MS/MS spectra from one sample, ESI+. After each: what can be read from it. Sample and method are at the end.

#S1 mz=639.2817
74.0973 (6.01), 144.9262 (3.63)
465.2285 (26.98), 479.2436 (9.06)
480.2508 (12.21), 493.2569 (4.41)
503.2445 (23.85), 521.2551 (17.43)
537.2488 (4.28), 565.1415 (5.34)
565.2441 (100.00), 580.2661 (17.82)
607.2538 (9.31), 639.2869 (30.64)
Main product ions: 480.2508 C27H34N3O5+, 479.2436 C29H35O6+, 465.2285 C28H33O6+, 74.0973 C4H12N+. Tentative composition C36H39N4O7+. Eluted at 777 s.

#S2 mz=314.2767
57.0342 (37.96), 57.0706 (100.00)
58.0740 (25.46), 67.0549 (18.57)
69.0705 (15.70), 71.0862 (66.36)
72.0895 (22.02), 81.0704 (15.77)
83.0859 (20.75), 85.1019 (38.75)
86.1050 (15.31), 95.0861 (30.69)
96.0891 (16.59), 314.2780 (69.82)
Probably MG 16:0, C19H38O4, as [M+H-H2O]+. The selected precursor is its M+1 isotope peak. Eluted at 775 s.

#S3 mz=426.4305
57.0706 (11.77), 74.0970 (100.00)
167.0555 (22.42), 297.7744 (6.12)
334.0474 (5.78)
Peaks explained: 74.0970 C4H12N+, 57.0706 C4H9+. Tentative composition C27H56NO2+. Eluted at 775 s.
Ranked candidates for C27H52O2 [M+NH4]+: nonyl (Z)-octadec-9-enoate, CCCCCCCCC=CCCCCCCCC(=O)OCCCCCCCCC: 0.12; other: 0.88

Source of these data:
Organism: Synechococcus elongatus PCC 6301
Instrument: Q Exactive HF
This injection: material: cell pellet; setting: shaking flask culture; extract: 80% methanol
Project: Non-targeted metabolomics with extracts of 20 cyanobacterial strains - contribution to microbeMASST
